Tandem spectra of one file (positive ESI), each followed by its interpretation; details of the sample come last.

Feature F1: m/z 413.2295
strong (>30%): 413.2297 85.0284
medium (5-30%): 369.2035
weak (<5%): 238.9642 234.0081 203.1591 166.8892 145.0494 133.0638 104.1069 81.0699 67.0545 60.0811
Ion formula probably C23H34NaO5+. This scan alone may not settle the call. Confidence 0.69. Elutes at 316 s.
Peak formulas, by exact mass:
  67.0545 C5H7+
  81.0699 C6H9+
  85.0284 C4H5O2+
  133.0638 C9H9O+
  145.0494 C6H9O4+
  369.2035 C21H30NaO4+ loss of C2H4O
  413.2297 precursor

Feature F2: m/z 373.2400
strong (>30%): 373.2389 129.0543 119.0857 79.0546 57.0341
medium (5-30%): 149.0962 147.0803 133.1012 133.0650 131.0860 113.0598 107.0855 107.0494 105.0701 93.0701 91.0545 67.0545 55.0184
Tentative formulas, best first: C20H37O4S+ (100% of fragment height). Top candidate: [M+H]+ of C20H36O4S. Under C20H37O4S+: peaks explained: 149.0962 C10H13O+, 147.0803 C10H11O+, 133.1012 C10H13+, 133.0650 C9H9O+, 131.0860 C10H11+, 129.0543 C6H9O3+, 119.0857 C9H11+, 113.0598 C6H9O2+, 107.0855 C8H11+, 107.0494 C7H7O+, 105.0701 C8H9+, 93.0701 C7H9+, 91.0545 C7H7+, 79.0546 C6H7+, 67.0545 C5H7+, 57.0341 C3H5O+, 55.0184 C3H3O+. Elutes at 317 s.

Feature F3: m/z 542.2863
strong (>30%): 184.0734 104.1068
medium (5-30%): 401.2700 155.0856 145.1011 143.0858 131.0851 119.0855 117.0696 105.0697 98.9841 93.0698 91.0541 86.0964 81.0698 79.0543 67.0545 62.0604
Low-mass fragments fit 155.0856 C12H11+, 145.1011 C11H13+, 143.0858 C11H11+, 131.0851 C10H11+, 119.0855 C9H11+, 117.0696 C9H9+, 105.0697 C8H9+, 104.1068 C5H14NO+, 93.0698 C7H9+, 91.0541 C7H7+, 86.0964 C5H12N+, 81.0698 C6H9+, 79.0543 C6H7+, 67.0545 C5H7+, 62.0604 C2H8NO+. Often a marker: 104.1068 (choline); isomers are possible. Tentative formulas, best first: C27H45NO8P+ (100% of fragment height). Elutes at 318 s.

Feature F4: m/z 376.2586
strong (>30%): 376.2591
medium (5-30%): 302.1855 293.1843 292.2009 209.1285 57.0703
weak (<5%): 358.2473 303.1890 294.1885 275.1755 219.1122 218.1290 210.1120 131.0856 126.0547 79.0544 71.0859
Likely CC(C)(C)C(=O)Nc1cc(NC(=O)C(C)(C)C)cc(NC(=O)C(C)(C)C)c1 (C21H33N3O3, [M+H]+). Class: Benzene and substituted derivatives. Confidence 0.76. Elutes at 319 s.
Peak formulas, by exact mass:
  57.0703 C4H9+ from *C(C)(C)C
  126.0547 C6H8NO2+
  209.1285 C11H17N2O2+
  210.1120 C11H16NO3+
  218.1290 C12H16N3O+
  219.1122 C12H15N2O2+
  275.1755 C16H23N2O2+ from *c1cc(NC(=O)C(C)(C)C)cc(NC(=O)C(C)(C)C)c1
  292.2009 C16H26N3O2+ from *Nc1cc(NC(=O)C(C)(C)C)cc(NC(=O)C(C)(C)C)c1
  302.1855 C17H24N3O2+ loss of C4H10O
  358.2473 C21H32N3O2+ loss of H2O
  376.2591 precursor
Chance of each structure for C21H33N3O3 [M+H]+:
  CC(C)(C)C(=O)Nc1cc(NC(=O)C(C)(C)C)cc(NC(=O)C(C)(C)C)c1, p=76%
  none of these, p=24%

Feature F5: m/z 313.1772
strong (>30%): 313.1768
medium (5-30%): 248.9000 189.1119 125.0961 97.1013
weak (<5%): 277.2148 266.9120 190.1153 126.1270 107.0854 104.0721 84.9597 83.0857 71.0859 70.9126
Ion formula C18H26NaO3+; adduct and structure open. Another ion of the same compound would help confirm this. Elutes at 322 s.

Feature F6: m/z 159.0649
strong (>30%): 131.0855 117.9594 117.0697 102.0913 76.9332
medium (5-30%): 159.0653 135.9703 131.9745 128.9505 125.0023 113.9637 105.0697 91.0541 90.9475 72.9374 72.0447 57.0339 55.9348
Ion formula probably C7H11O4+. This scan alone may not settle the call. Some main peaks are unassigned, so the spectrum may be mixed. Elutes at 323 s.

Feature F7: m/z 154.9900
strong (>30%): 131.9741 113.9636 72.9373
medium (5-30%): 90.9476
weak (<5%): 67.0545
Reads as inorganic or metal-containing ion. Confidence 0.80. Elutes at 323 s.

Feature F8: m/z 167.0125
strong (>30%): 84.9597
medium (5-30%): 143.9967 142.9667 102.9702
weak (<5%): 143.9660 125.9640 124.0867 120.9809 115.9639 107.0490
Reads as inorganic or metal-containing ion. Confidence 0.80. Elutes at 325 s.

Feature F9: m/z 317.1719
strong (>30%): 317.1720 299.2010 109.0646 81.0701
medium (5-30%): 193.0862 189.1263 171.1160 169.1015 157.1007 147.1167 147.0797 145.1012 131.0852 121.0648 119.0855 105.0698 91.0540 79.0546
Ion formula probably C17H26NaO4+. Confidence 0.79. Elutes at 325 s.
Peak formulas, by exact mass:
  79.0546 C6H7+
  81.0701 C6H9+
  91.0540 C7H7+
  105.0698 C8H9+
  109.0646 C7H9O+
  119.0855 C9H11+
  121.0648 C8H9O+
  131.0852 C10H11+
  145.1012 C11H13+
  147.0797 C10H11O+
  147.1167 C11H15+
  157.1007 C12H13+
  169.1015 C13H13+
  171.1160 C13H15+
  189.1263 C13H17O+
  193.0862 C11H13O3+
  317.1720 precursor

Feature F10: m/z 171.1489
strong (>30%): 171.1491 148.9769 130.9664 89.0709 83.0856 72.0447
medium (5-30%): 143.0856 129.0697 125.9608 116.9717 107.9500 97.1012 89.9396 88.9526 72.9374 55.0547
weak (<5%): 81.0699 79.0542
Tentatively 3-Cyclohexyl-1,1-dimethylurea, CN(C)C(=O)NC1CCCCC1 or a related isomer (C9H18N2O, [M+H]+). Confidence 0.55. Elutes at 326 s.
Peak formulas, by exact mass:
  55.0547 C4H7+
  72.0447 C3H6NO+ loss of C6H13N
  79.0542 C6H7+ loss of C3H12N2O
  81.0699 C6H9+ loss of C3H10N2O
  83.0856 C6H11+ loss of C3H8N2O
  89.0709 C3H9N2O+ loss of C6H10
  97.1012 C7H13+ loss of C2H6N2O
  171.1491 precursor
Chance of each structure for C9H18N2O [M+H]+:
  3-Cyclohexyl-1,1-dimethylurea, CN(C)C(=O)NC1CCCCC1, p=23%
  none of these, p=77%

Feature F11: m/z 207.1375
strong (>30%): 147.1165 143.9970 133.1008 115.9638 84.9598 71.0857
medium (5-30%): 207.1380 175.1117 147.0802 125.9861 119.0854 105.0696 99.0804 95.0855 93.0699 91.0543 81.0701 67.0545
Ion formula probably C13H19O2+. Confidence 0.89. Elutes at 328 s.
Peak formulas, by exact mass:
  67.0545 C5H7+
  71.0857 C5H11+
  81.0701 C6H9+
  91.0543 C7H7+
  93.0699 C7H9+
  95.0855 C7H11+
  99.0804 C6H11O+
  105.0696 C8H9+
  119.0854 C9H11+ loss of C4H8O2
  133.1008 C10H13+ loss of C3H6O2
  147.0802 C10H11O+ loss of C3H8O
  147.1165 C11H15+ loss of C2H4O2
  175.1117 C12H15O+ loss of CH4O
  207.1380 precursor

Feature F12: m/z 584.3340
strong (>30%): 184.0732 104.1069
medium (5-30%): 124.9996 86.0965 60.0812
Tentatively the lipid LPC 22:6;O (C30H50NO8P, [M+H]+). Confidence 0.59. Elutes at 328 s.
Peak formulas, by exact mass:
  60.0812 C3H10N+
  86.0965 C5H12N+
  104.1069 C5H14NO+
  124.9996 C2H6O4P+
  184.0732 C5H15NO4P+

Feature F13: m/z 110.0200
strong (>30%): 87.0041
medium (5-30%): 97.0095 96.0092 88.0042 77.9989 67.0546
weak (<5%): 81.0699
Likely magnesium adduct ion: MgC2H4N3O+. This scan alone may not settle the call. Confidence 0.89. Elutes at 329 s.

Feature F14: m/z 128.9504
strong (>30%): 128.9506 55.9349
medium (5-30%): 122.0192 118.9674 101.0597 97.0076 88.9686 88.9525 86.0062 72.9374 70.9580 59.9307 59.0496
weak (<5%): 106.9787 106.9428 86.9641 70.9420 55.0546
Reads as inorganic or metal-containing ion. Confidence 0.80. Elutes at 329 s.

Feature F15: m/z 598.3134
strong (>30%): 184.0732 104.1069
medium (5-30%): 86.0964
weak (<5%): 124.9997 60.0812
Tentative formulas, best first: C30H49NO9P+ (85% of fragment height); C32H49KNO7+ (90% of fragment height). Top candidate: [M+H]+ of C30H48NO9P. Under C30H49NO9P+: assigned ions: 184.0732 C5H15NO4P+, 124.9997 C2H6O4P+, 104.1069 C5H14NO+, 86.0964 C5H12N+. Elutes at 331 s.

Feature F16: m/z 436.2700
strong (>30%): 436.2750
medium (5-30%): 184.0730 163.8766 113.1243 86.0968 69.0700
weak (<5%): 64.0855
Low-mass fragments fit 86.0968 C5H12N+, 69.0700 C5H9+. Tentative formulas, best first: C24H38NO6+ (59% of fragment height). Elutes at 331 s.

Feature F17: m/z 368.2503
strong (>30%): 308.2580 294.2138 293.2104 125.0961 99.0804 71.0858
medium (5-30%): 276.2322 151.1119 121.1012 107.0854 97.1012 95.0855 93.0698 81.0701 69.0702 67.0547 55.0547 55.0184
Ion formula probably C21H35O5+. The selected precursor is its M+1 isotope peak. Confidence 0.65. Elutes at 331 s.

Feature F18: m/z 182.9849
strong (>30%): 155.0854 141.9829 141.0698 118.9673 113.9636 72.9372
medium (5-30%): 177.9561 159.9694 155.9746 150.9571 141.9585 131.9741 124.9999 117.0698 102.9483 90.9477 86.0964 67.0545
Reads as inorganic or metal-containing ion. This scan alone may not settle the call. Confidence 0.78. Elutes at 332 s.

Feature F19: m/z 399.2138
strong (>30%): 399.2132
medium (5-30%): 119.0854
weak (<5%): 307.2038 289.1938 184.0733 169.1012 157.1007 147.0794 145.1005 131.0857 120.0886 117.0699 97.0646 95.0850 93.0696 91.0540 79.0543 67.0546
Likely formula C22H32O5 ([M+Na]+, ion C22H32NaO5+). Confidence 0.86. Elutes at 332 s.
Peak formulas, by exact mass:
  67.0546 C5H7+
  79.0543 C6H7+
  91.0540 C7H7+
  93.0696 C7H9+
  95.0850 C7H11+
  97.0646 C6H9O+
  117.0699 C9H9+
  119.0854 C9H11+
  131.0857 C10H11+
  145.1005 C11H13+
  147.0794 C10H11O+
  157.1007 C12H13+
  169.1012 C13H13+
  184.0733 C9H12O4+•
  307.2038 C20H28NaO+ loss of C2H4O4
  399.2132 precursor

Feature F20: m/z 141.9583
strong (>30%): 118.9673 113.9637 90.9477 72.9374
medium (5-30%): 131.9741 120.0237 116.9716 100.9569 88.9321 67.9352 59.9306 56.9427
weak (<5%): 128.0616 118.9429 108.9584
Reads as inorganic or metal-containing ion. Confidence 0.80. Elutes at 333 s.

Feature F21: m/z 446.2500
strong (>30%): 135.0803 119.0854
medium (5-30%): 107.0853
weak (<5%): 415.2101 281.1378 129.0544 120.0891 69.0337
Low-mass fragments fit 135.0803 C9H11O+, 119.0854 C9H11+, 107.0853 C8H11+. Tentative formulas, best first: C23H37NNaO6+ (91% of fragment height). Elutes at 334 s.

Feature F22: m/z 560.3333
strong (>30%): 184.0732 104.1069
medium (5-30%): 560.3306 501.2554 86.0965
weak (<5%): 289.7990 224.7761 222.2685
Ion formula probably C28H51NO8P+. Another ion of the same compound would help confirm this. Confidence 0.72. Elutes at 335 s.
Peak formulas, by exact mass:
  86.0965 C5H12N+
  104.1069 C5H14NO+
  184.0732 C5H15NO4P+
  560.3306 precursor

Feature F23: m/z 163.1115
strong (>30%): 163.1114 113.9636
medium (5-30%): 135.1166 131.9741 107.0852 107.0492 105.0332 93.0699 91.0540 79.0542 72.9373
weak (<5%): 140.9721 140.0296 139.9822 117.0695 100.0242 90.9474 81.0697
Ion formula probably C11H15O+. Elutes at 335 s.

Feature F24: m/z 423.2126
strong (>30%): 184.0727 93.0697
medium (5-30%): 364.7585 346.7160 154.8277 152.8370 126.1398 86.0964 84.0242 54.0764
Low-mass fragments fit 93.0697 C7H9+, 86.0964 C5H12N+. Elutes at 337 s.

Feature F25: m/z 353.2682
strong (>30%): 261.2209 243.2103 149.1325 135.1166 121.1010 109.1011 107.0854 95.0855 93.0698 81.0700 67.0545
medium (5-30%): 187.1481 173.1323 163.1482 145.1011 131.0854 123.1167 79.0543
Tentatively the lipid MG 18:3 (C21H36O4, [M+H]+). Confidence 0.57. Elutes at 338 s.
Peak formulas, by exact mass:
  67.0545 C5H7+
  79.0543 C6H7+
  81.0700 C6H9+
  93.0698 C7H9+
  95.0855 C7H11+
  107.0854 C8H11+
  109.1011 C8H13+
  121.1010 C9H13+
  123.1167 C9H15+
  131.0854 C10H11+
  135.1166 C10H15+
  145.1011 C11H13+
  149.1325 C11H17+
  163.1482 C12H19+
  173.1323 C13H17+
  187.1481 C14H19+
  243.2103 C18H27+
  261.2209 C18H29O+ loss of C3H8O3

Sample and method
Organism or sample type: Mus musculus
Acquired on: Q Exactive
Study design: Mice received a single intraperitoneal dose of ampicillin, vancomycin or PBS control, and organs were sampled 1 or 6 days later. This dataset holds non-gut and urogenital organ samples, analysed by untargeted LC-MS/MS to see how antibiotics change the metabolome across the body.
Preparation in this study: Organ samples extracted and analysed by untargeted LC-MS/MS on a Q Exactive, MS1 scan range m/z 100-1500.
Sex: female
Material: heart
Title: ABX 3D Mouse Plates 22-28
